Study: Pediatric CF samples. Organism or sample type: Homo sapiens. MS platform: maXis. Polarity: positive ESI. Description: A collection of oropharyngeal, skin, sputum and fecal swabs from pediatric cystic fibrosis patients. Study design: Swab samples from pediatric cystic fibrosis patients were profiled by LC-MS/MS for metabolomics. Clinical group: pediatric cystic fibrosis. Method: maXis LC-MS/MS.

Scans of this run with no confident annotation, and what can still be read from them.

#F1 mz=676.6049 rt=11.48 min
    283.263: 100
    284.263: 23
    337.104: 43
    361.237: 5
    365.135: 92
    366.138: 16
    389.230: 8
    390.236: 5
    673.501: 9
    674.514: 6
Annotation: Likely CCCCCCCCCCCCCCCC(=O)OCCOCCOCCOCCOCCOCCCCCCCCCCCCC or a close isomer (C39H78O7, [M+NH4]+).

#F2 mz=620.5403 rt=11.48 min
    165.088: 3
    227.200: 100 "C14H27O2+"
    228.204: 11
    229.208: 3
    307.191: 12
    311.295: 3
    319.185: 8
    380.244: 3
    389.250: 3
    617.477: 3
Annotation: Tentatively CCCCCCCCCCCCCOCCOCCOCCOCCOCCOC(=O)CCCCCCCCCCC or a related isomer (C35H70O7, [M+NH4]+).
Structure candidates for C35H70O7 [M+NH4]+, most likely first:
CCCCCCCCCCCCCOCCOCCOCCOCCOCCOC(=O)CCCCCCCCCCC: 0.56
other: 0.44

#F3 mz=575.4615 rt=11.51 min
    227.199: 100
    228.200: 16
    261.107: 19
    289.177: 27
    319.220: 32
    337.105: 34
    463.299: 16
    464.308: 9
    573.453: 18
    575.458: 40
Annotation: Unknown.

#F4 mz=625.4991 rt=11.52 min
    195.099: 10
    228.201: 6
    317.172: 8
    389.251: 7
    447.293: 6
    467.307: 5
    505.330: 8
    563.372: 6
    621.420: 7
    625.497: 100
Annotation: Best ion formula, uncertain: C35H70NaO7+. This ion alone may not settle the call.

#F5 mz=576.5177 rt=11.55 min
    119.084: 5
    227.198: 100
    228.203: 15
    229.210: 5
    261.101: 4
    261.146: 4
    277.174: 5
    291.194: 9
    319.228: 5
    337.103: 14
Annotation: Likely formula C33H66O6 ([M+NH4]+, ion C33H70NO6+).

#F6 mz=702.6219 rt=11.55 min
    119.083: 5
    133.085: 8
    137.134: 4
    309.277: 100 "C20H37O2+"
    310.278: 22
    311.296: 34
    365.139: 16
    403.235: 4
    419.241: 7
    699.478: 9
Annotation: Best ion formula, uncertain: C41H84NO7+. This ion alone may not settle the call.

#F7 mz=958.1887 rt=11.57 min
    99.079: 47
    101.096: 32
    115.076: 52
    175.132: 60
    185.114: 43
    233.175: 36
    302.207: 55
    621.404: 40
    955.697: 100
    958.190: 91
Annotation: Low-mass fragments fit 115.076 C6H11O2+.

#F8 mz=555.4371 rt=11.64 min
    109.100: 7 "C8H13+"
    137.097: 8
    155.145: 10
    156.138: 7 "C9H18NO+"
    243.133: 100 "C11H19N2O4+"
    244.137: 9
    245.148: 13 "C11H21N2O4+"
    273.149: 11
    298.280: 8
    555.438: 73 "C31H59N2O6+ precursor"
Annotation: Best ion formula, uncertain: C31H59N2O6+. A better scan would help confirm this.
Structure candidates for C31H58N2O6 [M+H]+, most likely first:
CCCCCCCCCCCCCCCC(=O)NC(CCC(=O)NCCCCCC(=O)O)C(=O)OC(C)(C)C: 0.13
CCCCCCCCCCCCCCCC(=O)NC(CCC(=O)NC(CCCC)C(=O)O)C(=O)OC(C)(C)C: 0.11
other: 0.76

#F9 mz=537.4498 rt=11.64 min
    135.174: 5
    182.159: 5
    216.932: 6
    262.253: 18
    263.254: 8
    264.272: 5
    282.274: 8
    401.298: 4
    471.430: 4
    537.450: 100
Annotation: Best ion formula, uncertain: C31H62NaO5+. This ion alone may not settle the call.

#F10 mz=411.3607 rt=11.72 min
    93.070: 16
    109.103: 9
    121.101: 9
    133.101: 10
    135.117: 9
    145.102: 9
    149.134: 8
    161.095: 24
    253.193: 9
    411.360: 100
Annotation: Best ion formula, uncertain: C29H47O+.

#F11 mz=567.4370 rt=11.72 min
    129.089: 5
    267.160: 6
    282.283: 14
    283.168: 100 "C19H23O2+"
    284.168: 6
    285.182: 6
    337.111: 7
    501.396: 5
    565.382: 7
    567.435: 24 "C37H59O4+ precursor"
Annotation: Best ion formula, uncertain: C37H59O4+. A better scan would help confirm this.

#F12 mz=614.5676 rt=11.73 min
    131.084: 7
    195.142: 10
    284.263: 7
    303.163: 11
    303.188: 13
    305.168: 9
    309.278: 100 "C20H37O2+"
    310.283: 18
    311.292: 50 "C20H39O2+"
    315.158: 7
Annotation: Likely formula C37H72O5 ([M+NH4]+, ion C37H76NO5+). A better scan would help confirm this.

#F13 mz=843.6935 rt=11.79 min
    107.086: 15 "C8H11+"
    213.162: 11 "C16H21+"
    309.270: 13
    433.341: 100 "C29H46NaO+"
    434.349: 45 "C29H47NaO+•"
    451.350: 41
    452.365: 11 "C31H48O2+•"
    664.622: 14
    841.647: 21
    843.700: 17 "C58H92NaO2+ precursor"
Annotation: Best ion formula, uncertain: C58H92NaO2+. A better scan would help confirm this.

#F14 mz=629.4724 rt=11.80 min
    283.263: 100 "C18H35O2+"
    317.168: 47
    319.184: 11
    345.205: 6 "C21H29O4+"
    471.379: 15
    472.378: 5
    626.509: 9
    627.453: 7
    627.499: 6
    629.476: 19 "C39H65O6+ precursor"
Annotation: Best ion formula, uncertain: C39H65O6+. A better scan would help confirm this.

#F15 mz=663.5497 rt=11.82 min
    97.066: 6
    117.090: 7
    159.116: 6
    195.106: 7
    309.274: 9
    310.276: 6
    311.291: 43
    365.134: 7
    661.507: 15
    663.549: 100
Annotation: Low-mass fragments fit 159.116 C12H15+.

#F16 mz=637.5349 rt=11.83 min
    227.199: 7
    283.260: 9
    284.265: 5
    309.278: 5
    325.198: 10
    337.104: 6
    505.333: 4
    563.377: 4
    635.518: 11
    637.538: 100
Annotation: Best ion formula, uncertain: C39H73O6+. A better scan would help confirm this.

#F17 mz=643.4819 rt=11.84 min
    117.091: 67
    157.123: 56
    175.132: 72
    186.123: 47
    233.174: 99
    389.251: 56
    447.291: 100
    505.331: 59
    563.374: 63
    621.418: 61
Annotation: Low-mass fragments fit 117.091 C6H13O2+.

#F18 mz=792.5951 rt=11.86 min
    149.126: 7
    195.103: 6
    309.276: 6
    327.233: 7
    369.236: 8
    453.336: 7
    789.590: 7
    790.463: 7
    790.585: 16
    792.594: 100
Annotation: The ion is C44H83NNaO9+. This ion alone may not settle the call.

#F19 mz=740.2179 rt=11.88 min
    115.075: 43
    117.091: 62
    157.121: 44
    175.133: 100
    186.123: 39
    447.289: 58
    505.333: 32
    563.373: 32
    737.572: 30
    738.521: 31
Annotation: Low-mass fragments fit 117.091 C6H13O2+.

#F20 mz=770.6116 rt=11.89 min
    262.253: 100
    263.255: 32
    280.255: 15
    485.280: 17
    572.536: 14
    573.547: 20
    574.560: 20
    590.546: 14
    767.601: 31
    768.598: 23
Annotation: Likely formula C44H83NO9 ([M+H]+, ion C44H84NO9+).

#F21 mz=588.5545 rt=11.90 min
    105.072: 6
    111.082: 4
    119.085: 5 "C9H11+"
    135.119: 11
    161.129: 5
    227.199: 6 "C14H27O2+"
    275.157: 4
    283.261: 100 "C18H35O2+"
    284.265: 28
    586.444: 6
Annotation: Likely formula C35H70O5 ([M+NH4]+, ion C35H74NO5+). A better scan would help confirm this.
Structure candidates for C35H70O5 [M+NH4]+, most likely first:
2-[2-(2-tridecoxyethoxy)ethoxy]ethyl hexadecanoate, CCCCCCCCCCCCCCCC(=O)OCCOCCOCCOCCCCCCCCCCCCC: 0.42
other: 0.58

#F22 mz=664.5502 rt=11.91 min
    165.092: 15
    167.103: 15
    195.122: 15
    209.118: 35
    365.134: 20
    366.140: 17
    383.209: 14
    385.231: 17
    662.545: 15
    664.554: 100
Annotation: Best ion formula, uncertain: C40H74NO6+.

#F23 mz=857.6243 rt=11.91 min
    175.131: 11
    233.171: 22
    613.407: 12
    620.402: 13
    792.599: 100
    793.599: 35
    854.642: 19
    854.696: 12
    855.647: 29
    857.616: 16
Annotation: Best ion formula, uncertain: C46H90NaO12+. This ion alone may not settle the call.

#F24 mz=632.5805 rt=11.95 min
    195.126: 3
    283.263: 100 "C18H35O2+"
    284.266: 19
    285.268: 4
    309.276: 3
    319.189: 39
    320.204: 3
    345.208: 3
    347.220: 5
    353.251: 3
Annotation: Tentatively CCCCCCCCCCCCCCCC(=O)OCCOCCOCCOCCOCCCCCCCCCCCCC or a related isomer (C37H74O6, [M+NH4]+). Likely class: Fatty Acyls.
Structure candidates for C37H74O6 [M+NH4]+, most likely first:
CCCCCCCCCCCCCCCC(=O)OCCOCCOCCOCCOCCCCCCCCCCCCC: 0.39
other: 0.61

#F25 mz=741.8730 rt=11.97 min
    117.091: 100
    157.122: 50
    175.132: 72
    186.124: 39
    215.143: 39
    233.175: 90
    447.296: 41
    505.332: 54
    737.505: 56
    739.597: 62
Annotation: Low-mass fragments fit 157.122 C9H17O2+, 117.091 C6H13O2+.

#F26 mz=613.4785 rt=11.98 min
    283.267: 23
    301.178: 91 "C19H25O3+"
    302.180: 17
    309.279: 100 "C20H37O2+"
    310.278: 18
    311.294: 34 "C20H39O2+"
    329.209: 20 "C21H29O3+"
    411.360: 12 "C29H47O+"
    611.468: 11
    613.474: 30
Annotation: Best ion formula, uncertain: C39H65O5+. A better scan would help confirm this.

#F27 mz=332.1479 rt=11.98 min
    105.034: 64 "C7H5O+ benzoyl"
    105.056: 7
    106.035: 6
    137.098: 6
    149.058: 100 "C9H9O2+ (piece *CCOC(=O)c1ccccc1)"
    150.060: 16
    241.265: 4
    312.266: 4
Annotation: Best structure, with high confidence: Diethylene glycol dibenzoate, O=C(OCCOCCOC(=O)c1ccccc1)c1ccccc1 (C18H18O5, [M+NH4]+). Likely class: Benzene and substituted derivatives. A better scan would help confirm this.
Structure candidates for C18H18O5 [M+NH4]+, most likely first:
Diethylene glycol dibenzoate, O=C(OCCOCCOC(=O)c1ccccc1)c1ccccc1: 0.91
other: 0.09

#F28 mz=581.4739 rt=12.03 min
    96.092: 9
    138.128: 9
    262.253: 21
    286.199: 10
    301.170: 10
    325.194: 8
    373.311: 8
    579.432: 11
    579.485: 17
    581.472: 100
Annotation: Best ion formula, uncertain: C33H66NaO6+. This ion alone may not settle the call.

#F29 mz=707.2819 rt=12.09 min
    261.219: 5 "C16H30NaO+"
    309.277: 5
    311.290: 11
    312.297: 5
    365.136: 100
    366.137: 22
    367.142: 8
    411.359: 6
    453.332: 5
    705.596: 6
Annotation: Best ion formula, uncertain: C40H44NaO10+. A better scan would help confirm this.

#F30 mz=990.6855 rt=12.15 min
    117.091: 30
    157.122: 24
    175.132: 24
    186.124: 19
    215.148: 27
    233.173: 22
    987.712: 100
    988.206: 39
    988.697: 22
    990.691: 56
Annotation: Low-mass fragments fit 157.122 C9H17O2+, 117.091 C6H13O2+.
